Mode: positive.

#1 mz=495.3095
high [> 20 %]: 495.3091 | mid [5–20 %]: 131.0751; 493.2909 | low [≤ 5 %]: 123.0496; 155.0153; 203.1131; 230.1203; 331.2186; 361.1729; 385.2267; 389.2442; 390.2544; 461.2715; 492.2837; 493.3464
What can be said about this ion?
Tentative composition C24H48O8P+. A better scan would help confirm this. Retention 7.4 min.

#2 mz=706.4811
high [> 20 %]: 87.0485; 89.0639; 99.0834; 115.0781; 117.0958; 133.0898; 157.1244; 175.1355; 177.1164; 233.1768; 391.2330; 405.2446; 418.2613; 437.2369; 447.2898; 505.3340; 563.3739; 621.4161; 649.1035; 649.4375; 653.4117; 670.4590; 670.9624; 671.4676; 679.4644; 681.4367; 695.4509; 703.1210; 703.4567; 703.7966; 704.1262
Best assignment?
Mass differences fit 2 H2O to 670.4590. Retention 9.0 min.

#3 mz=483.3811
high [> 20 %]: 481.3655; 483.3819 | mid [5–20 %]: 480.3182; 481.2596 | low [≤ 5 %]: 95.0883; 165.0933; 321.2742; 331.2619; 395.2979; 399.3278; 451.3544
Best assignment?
Tentative composition C30H52NaO3+. A better scan would help confirm this. Retention 8.1 min.

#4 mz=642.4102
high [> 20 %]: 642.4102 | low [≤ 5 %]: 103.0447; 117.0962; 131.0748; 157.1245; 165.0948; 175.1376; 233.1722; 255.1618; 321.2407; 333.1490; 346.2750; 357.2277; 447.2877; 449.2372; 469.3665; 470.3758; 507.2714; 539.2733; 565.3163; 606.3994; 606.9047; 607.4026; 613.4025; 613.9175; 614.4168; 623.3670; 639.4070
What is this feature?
Mass differences fit CO to 614.4168. Retention 7.5 min.

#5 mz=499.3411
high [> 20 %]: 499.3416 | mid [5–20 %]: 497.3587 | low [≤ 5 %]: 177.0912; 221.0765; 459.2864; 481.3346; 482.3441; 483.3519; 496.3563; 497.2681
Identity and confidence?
Tentative composition C29H48NaO5+. A better scan would help confirm this. Retention 8.1 min.

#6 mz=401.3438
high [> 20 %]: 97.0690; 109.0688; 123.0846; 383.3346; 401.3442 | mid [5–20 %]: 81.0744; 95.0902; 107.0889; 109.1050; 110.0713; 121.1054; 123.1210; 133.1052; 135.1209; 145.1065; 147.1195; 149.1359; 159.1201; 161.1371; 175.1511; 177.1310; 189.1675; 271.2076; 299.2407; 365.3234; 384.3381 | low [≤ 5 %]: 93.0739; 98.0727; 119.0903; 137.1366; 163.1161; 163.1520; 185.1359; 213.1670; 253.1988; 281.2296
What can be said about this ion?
Ion C27H45O2+, likely [M+H]+ of C27H44O2; structure open. Some main peaks are unassigned, so the spectrum may be mixed. Retention 8.2 min.

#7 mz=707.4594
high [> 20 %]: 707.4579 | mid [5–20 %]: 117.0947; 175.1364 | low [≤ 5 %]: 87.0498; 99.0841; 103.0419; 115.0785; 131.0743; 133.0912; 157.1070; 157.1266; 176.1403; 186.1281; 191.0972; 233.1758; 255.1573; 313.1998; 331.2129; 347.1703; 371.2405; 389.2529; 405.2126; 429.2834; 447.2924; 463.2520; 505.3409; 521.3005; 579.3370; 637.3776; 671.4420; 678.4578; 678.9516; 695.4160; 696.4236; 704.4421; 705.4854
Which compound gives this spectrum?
Tentative composition C34H68NaO13+. A better scan would help confirm this. Retention 8.2 min.

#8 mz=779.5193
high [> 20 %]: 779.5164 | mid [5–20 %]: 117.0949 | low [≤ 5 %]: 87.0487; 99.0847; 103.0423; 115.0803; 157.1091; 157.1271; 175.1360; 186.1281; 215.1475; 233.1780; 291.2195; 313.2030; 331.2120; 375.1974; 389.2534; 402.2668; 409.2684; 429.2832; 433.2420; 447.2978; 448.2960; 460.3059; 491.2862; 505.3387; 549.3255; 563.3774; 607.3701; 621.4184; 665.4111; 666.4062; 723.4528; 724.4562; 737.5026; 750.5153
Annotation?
Mass differences fit C4H8 to 723.4528. Retention 8.9 min.

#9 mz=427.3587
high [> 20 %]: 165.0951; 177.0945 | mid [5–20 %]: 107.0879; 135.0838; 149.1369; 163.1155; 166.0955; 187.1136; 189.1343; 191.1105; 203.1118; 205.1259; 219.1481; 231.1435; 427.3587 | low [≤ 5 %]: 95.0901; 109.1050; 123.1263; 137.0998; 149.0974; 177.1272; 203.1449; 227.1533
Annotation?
Tentative composition C29H47O2+. A better scan would help confirm this. Some main peaks are unassigned, so the spectrum may be mixed. Retention 8.3 min.

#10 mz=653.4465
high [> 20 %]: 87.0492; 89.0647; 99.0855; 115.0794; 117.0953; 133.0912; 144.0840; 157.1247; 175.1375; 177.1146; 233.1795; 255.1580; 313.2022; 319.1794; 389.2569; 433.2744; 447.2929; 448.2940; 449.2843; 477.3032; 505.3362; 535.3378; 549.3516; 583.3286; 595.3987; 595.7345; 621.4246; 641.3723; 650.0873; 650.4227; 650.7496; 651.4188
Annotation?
Mass differences fit CH4O to 621.4246. Retention 8.7 min.

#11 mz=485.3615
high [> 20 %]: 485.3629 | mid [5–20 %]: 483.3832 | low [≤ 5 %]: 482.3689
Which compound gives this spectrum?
Composition C29H50NaO4+; not identified further. This ion alone may not settle the call. Retention 8.3 min.

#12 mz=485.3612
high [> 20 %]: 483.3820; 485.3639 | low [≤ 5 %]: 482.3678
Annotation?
Composition C29H50NaO4+; not identified further. This ion alone may not settle the call. Retention 8.3 min.

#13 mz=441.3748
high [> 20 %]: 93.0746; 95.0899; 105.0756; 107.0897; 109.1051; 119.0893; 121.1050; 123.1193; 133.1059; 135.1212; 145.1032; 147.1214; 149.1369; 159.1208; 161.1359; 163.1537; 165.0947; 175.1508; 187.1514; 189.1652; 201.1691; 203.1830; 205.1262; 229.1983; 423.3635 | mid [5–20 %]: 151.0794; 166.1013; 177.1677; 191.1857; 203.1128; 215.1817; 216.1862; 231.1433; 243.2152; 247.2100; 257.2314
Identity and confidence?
Composition C30H49O2+; not identified further. Some main peaks are unassigned, so the spectrum may be mixed. Retention 7.6 min.

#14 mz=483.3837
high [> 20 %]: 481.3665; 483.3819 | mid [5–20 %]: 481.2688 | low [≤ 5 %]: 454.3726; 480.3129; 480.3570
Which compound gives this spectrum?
Tentative composition C30H52NaO3+. Retention 8.2 min.

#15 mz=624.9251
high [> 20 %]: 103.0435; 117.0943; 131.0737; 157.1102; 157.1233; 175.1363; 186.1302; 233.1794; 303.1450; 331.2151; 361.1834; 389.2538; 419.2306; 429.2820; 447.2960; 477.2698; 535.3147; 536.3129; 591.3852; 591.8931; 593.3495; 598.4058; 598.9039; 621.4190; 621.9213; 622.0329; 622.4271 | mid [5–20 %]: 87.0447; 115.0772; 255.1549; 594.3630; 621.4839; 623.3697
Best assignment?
Unknown. Retention 7.8 min.

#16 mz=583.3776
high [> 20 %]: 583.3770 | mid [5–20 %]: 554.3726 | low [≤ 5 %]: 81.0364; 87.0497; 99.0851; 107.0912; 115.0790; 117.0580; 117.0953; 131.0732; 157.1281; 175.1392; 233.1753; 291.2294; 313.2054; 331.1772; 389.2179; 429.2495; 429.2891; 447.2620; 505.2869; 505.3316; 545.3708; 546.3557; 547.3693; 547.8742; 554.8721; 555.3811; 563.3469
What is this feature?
Mass differences fit CO to 555.3811, C6H6 to 505.3316. Retention 7.8 min.

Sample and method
Source: Mus musculus
Mass spectrometer: impact
Health: Chagas disease (infected)
Treatment: Trypanosoma cruzi infection (CL+Luc)
Material: feces
Method: LC-MS C18 positive ESI, maXis Impact
Latitude and longitude as deposited: 32.84 N, 117.26 W
Infection phase: post
Time: day 10 post-infection
Extract: 50% methanol
